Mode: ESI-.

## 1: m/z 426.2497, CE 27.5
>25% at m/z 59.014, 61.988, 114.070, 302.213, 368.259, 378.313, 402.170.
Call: Ion formula probably C22H36NO7-. (p = 0.83).
Peak assignments: m/z 302.213 C19H28NO2-; m/z 59.014 C2H3O2-

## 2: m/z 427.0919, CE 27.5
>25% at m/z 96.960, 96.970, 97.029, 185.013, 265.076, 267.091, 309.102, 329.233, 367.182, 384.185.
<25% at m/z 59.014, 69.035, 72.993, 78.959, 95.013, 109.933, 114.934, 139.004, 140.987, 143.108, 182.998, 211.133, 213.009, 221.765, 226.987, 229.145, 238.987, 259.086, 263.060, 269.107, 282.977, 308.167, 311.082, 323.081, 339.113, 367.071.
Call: Mass differences fit C2H4O2 to 367.071. Fragments with one fitting formula: 143.108 C8H15O2-, 97.029 C5H5O2-, 95.013 C5H3O2-, 72.993 C2HO3-, 69.035 C4H5O-, 59.014 C2H3O2-.

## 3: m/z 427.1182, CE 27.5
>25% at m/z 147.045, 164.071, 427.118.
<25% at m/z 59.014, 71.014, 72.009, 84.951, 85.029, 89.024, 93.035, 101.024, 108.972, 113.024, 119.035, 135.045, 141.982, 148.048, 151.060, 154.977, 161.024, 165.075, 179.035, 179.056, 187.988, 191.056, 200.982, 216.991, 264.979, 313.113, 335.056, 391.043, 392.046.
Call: Fragments with one fitting formula: 113.024 C5H5O3-, 101.024 C4H5O3-, 89.024 C3H5O3-, 72.009 C2H2NO2-, 71.014 C3H3O2-, 59.014 C2H3O2-.

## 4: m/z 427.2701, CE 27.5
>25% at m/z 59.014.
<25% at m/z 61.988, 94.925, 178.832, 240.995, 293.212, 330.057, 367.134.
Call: Candidate ion formulas, none certain: C23H39O7- 0.74. If C23H39O7-: assigned ions: 293.212 C18H29O3-, 59.014 C2H3O2-.

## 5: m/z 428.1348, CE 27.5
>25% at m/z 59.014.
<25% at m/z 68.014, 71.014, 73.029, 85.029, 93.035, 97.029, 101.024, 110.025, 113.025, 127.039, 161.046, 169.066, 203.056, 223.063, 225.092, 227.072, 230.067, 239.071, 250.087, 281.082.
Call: Ion formula probably C22H22NO8-. (p = 0.65).
Peak assignments: m/z 281.082 C17H13O4-; m/z 250.087 C16H12NO2-; m/z 239.071 C15H11O3-; m/z 227.072 C14H11O3-; m/z 203.056 C8H11O6-; m/z 161.046 C6H9O5-; m/z 113.025 C5H5O3-; m/z 110.025 C5H4NO2-; m/z 101.024 C4H5O3-; m/z 93.035 C6H5O-; m/z 85.029 C4H5O2-; m/z 73.029 C3H5O2-; m/z 71.014 C3H3O2-; m/z 68.014 C3H2NO-; m/z 59.014 C2H3O2-

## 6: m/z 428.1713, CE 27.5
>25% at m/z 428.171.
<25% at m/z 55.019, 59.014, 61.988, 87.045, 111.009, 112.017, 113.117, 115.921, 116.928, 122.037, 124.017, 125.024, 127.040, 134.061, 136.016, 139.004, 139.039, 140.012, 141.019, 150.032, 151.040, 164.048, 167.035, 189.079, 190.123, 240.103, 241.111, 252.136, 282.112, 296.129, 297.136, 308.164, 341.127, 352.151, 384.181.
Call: Ion formula probably C23H26NO7-. (p = 0.84).
Peak assignments: m/z 428.171 precursor; m/z 384.181 C22H26NO5- loss of CO2; m/z 341.127 C19H19NO5-•; m/z 297.136 C18H19NO3-•; m/z 296.129 C18H18NO3-; m/z 241.111 C15H15NO2-•; m/z 240.103 C15H14NO2-; m/z 190.123 C12H16NO-; m/z 189.079 C11H11NO2-•; m/z 167.035 C8H7O4-; m/z 164.048 C9H8O3-•; m/z 151.040 C8H7O3-; m/z 150.032 C8H6O3-•; m/z 141.019 C6H5O4-; m/z 140.012 C6H4O4-•; m/z 139.039 C7H7O3-; m/z 136.016 C7H4O3-•; m/z 134.061 C8H8NO-; m/z 127.040 C6H7O3-; m/z 125.024 C6H5O3-; m/z 124.017 C6H4O3-•; m/z 122.037 C7H6O2-•; m/z 112.017 C5H4O3-•; m/z 111.009 C5H3O3-; m/z 87.045 C4H7O2-; m/z 59.014 C2H3O2-; m/z 55.019 C3H3O-

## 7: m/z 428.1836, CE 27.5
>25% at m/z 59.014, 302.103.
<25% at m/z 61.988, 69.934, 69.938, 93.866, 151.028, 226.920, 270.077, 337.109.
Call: Fragments with one fitting formula: 59.014 C2H3O2-. Candidate ion formulas, none certain: C22H26N3O6- 0.18.

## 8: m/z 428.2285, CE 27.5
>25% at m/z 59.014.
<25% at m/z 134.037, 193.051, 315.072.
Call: Ion formula probably C21H34NO8-. (p = 0.62).
Peak assignments: m/z 59.014 C2H3O2-

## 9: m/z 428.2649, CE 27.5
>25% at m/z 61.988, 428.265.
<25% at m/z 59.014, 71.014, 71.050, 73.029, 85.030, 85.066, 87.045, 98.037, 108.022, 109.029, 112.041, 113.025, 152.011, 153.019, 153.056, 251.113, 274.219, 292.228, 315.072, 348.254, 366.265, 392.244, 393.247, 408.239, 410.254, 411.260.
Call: Ion formula probably C22H38NO7-. (p = 0.81).
Peak assignments: m/z 428.265 precursor; m/z 410.254 C22H36NO6- loss of H2O; m/z 392.244 C22H34NO5- loss of 2 H2O; m/z 348.254 C21H34NO3- loss of CH4O4; m/z 292.228 C18H30NO2-; m/z 153.056 C8H9O3-; m/z 153.019 C7H5O4-; m/z 152.011 C7H4O4-•; m/z 109.029 C6H5O2-; m/z 108.022 C6H4O2-•; m/z 87.045 C4H7O2-; m/z 73.029 C3H5O2-

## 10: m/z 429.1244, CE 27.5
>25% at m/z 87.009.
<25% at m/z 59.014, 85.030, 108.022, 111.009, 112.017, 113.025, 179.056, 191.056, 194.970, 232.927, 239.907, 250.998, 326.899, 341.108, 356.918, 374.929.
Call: Likely formula C15H26O14 ([M-H]-, ion C15H25O14-). (p = 0.72).
Peak assignments: m/z 341.108 C12H21O11- loss of C3H4O3; m/z 112.017 C5H4O3-•; m/z 111.009 C5H3O3-; m/z 87.009 C3H3O3-; m/z 85.030 C4H5O2-
Chance of each structure for C15H26O14 [M-H]-: O=C(O)C1(O)CC(O)C(O)C(C(O)C(O)COC2OC(CO)C(O)C(O)C2O)O1 (16%); O=C(O)C1(O)CC(O)C(O)C(C(O)C(CO)OC2OC(CO)C(O)C(O)C2O)O1 (10%); O=C(O)C1(O)CC(O)C(OC2OC(C(O)CO)C(O)C(O)C2O)C(C(O)CO)O1 (3%); none of these (71%)

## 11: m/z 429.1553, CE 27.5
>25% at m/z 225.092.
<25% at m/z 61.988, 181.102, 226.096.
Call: Ion formula probably C23H25O8-. (p = 0.75).
Peak assignments: m/z 225.092 C15H13O2-; m/z 181.102 C14H13-

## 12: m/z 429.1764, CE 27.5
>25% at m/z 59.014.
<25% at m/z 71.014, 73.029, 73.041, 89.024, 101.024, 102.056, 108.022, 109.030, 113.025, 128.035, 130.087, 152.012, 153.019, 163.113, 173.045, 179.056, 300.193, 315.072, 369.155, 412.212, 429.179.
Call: Ion formula probably C20H29O10-. (p = 0.80).
Peak assignments: m/z 429.179 precursor; m/z 315.072 C13H15O9-; m/z 179.056 C6H11O6-; m/z 173.045 C7H9O5-; m/z 153.019 C7H5O4-; m/z 152.012 C7H4O4-•; m/z 109.030 C6H5O2-; m/z 89.024 C3H5O3-; m/z 71.014 C3H3O2-; m/z 59.014 C2H3O2-

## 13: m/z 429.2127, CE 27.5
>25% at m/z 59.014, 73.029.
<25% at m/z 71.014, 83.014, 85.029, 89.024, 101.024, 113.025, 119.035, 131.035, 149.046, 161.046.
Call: Likely formula C21H34O9 ([M-H]-, ion C21H33O9-). (p = 0.71).
Peak assignments: m/z 161.046 C6H9O5-; m/z 113.025 C5H5O3-; m/z 101.024 C4H5O3-; m/z 89.024 C3H5O3-; m/z 83.014 C4H3O2-; m/z 73.029 C3H5O2-; m/z 71.014 C3H3O2-; m/z 59.014 C2H3O2-

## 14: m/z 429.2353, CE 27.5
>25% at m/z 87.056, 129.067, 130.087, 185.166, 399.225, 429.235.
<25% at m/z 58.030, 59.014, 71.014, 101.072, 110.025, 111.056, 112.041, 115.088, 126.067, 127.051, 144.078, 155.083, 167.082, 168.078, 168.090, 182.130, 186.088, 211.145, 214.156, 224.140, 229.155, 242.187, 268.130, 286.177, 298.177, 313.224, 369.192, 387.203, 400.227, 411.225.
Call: Likely formula C19H34N4O7 ([M-H]-, ion C19H33N4O7-). (p = 0.78).
Peak assignments: m/z 429.235 precursor; m/z 411.225 C19H31N4O6- loss of H2O; m/z 399.225 C18H31N4O6- loss of CH2O; m/z 313.224 C15H29N4O3-; m/z 298.177 C14H24N3O4-; m/z 242.187 C12H24N3O2-; m/z 229.155 C11H21N2O3-; m/z 211.145 C11H19N2O2-; m/z 186.088 C7H12N3O3-; m/z 185.166 C10H21N2O-; m/z 167.082 C8H11N2O2-; m/z 144.078 C5H10N3O2-; m/z 130.087 C6H12NO2-; m/z 129.067 C5H9N2O2-; m/z 111.056 C5H7N2O-; m/z 110.025 C5H4NO2-; m/z 87.056 C3H7N2O-; m/z 59.014 C2H3O2-; m/z 58.030 C2H4NO-

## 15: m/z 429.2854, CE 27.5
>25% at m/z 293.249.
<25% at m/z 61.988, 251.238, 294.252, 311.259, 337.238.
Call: Ion formula probably C23H41O7-. (p = 0.79).
Peak assignments: m/z 337.238 C20H33O4- loss of C3H8O3; m/z 293.249 C19H33O2-; m/z 251.238 C17H31O-

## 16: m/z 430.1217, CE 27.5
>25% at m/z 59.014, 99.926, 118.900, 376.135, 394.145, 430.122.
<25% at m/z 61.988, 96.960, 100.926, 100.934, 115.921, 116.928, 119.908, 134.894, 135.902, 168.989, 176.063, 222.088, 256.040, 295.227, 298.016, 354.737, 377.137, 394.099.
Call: Mass differences fit HCl to 394.145. Fragments with one fitting formula: 59.014 C2H3O2-.

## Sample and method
Study organism: Stemona japonica
Instrument: Q Exactive
Project: Reference metabolome of Stemona japonica, several tissues, redundant spectra removed
